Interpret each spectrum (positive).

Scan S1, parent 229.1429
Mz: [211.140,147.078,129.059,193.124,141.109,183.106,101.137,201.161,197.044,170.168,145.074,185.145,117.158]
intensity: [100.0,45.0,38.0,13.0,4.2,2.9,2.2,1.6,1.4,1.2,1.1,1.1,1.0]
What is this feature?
Best ion formula, uncertain: C12H21O4+. A better scan would help confirm this. Some main peaks are unassigned, so the spectrum may be mixed. Elutes at 7.7 min.

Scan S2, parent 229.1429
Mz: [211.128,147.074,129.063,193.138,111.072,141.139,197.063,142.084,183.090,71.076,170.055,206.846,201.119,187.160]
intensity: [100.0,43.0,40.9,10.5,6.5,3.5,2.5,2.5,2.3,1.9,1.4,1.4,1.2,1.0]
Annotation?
Ion C12H21O4+, likely [M+H]+ of C12H20O4; structure open. Some main peaks are unassigned, so the spectrum may be mixed. Elutes at 7.6 min.

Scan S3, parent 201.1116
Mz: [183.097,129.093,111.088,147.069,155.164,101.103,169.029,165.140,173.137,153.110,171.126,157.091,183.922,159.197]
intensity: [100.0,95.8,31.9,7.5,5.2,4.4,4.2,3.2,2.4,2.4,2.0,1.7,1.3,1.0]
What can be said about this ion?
Best ion formula, uncertain: C10H17O4+. A better scan would help confirm this. Some main peaks are unassigned, so the spectrum may be mixed. Elutes at 7.7 min.

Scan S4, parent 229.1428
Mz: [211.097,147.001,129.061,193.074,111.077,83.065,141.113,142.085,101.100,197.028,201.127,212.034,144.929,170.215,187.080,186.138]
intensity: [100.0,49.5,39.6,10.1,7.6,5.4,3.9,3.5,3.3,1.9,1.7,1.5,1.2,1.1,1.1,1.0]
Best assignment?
Best ion formula, uncertain: C12H21O4+. A better scan would help confirm this. Some main peaks are unassigned, so the spectrum may be mixed. Elutes at 7.6 min.

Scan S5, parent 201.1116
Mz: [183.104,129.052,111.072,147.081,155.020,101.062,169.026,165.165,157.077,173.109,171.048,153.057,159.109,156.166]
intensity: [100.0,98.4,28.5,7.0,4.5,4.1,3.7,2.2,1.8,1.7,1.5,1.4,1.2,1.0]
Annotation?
Best ion formula, uncertain: C10H17O4+. A better scan would help confirm this. Some main peaks are unassigned, so the spectrum may be mixed. Elutes at 7.7 min.

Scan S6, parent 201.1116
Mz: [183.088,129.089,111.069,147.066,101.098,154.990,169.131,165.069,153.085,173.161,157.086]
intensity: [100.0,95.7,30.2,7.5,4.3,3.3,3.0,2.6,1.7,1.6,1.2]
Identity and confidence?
Best ion formula, uncertain: C10H17O4+. A better scan would help confirm this. Some main peaks are unassigned, so the spectrum may be mixed. Elutes at 7.6 min.

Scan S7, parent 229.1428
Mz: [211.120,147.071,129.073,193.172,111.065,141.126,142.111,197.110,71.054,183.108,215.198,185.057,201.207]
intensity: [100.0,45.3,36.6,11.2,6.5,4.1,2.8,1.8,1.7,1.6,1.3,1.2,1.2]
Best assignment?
Best ion formula, uncertain: C12H21O4+. A better scan would help confirm this. Some main peaks are unassigned, so the spectrum may be mixed. Elutes at 7.6 min.

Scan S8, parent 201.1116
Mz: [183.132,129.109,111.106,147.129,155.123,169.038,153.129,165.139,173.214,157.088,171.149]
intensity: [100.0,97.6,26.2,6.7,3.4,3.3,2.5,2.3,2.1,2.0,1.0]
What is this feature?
Best ion formula, uncertain: C10H17O4+. A better scan would help confirm this. Some main peaks are unassigned, so the spectrum may be mixed. Elutes at 7.6 min.

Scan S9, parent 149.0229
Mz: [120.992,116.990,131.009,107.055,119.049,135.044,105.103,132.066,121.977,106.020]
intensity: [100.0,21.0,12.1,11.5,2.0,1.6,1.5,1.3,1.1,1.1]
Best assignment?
Best ion formula, uncertain: C8H5O3+. A better scan would help confirm this. Elutes at 7.6 min.

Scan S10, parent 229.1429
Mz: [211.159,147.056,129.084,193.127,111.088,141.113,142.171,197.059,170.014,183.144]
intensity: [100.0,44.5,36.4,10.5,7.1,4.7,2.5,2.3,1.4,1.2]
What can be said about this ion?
Best ion formula, uncertain: C12H21O4+. A better scan would help confirm this. Some main peaks are unassigned, so the spectrum may be mixed. Elutes at 7.6 min.

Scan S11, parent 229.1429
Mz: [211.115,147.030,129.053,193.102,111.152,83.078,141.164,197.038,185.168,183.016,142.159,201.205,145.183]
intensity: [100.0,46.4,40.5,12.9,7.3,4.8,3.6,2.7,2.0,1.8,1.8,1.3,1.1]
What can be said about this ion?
Best ion formula, uncertain: C12H21O4+. A better scan would help confirm this. Some main peaks are unassigned, so the spectrum may be mixed. Elutes at 7.7 min.

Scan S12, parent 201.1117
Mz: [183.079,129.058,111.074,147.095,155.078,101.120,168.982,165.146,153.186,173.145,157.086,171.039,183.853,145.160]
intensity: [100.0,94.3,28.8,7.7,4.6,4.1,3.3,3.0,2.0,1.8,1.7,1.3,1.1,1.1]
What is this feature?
Best ion formula, uncertain: C10H17O4+. A better scan would help confirm this. Some main peaks are unassigned, so the spectrum may be mixed. Elutes at 7.6 min.

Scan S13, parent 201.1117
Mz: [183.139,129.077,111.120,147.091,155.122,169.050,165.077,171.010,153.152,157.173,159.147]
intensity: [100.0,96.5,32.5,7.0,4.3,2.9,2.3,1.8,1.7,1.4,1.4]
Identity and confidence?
Best ion formula, uncertain: C10H17O4+. A better scan would help confirm this. Some main peaks are unassigned, so the spectrum may be mixed. Elutes at 7.6 min.

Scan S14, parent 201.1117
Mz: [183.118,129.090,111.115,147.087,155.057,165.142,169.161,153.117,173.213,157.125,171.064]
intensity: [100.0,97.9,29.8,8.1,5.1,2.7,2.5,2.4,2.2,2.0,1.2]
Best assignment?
Best ion formula, uncertain: C10H17O4+. A better scan would help confirm this. Elutes at 7.7 min.
Assigned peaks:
- 111.115: C8H15+ (C2H2O4 lost)
- 129.090: C7H13O2+ (C3H4O2 lost)

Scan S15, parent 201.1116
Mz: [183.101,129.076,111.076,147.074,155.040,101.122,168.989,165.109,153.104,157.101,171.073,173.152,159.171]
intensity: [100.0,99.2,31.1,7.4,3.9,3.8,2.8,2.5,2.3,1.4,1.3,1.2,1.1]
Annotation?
Best ion formula, uncertain: C10H17O4+. A better scan would help confirm this. Some main peaks are unassigned, so the spectrum may be mixed. Elutes at 7.6 min.

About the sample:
Acquired on: LTQ Orbitrap Velos (Thermo Scientific)
Study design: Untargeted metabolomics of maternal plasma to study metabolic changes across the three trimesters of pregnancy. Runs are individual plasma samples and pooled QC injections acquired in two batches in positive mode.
Run type: pooled QC
Title: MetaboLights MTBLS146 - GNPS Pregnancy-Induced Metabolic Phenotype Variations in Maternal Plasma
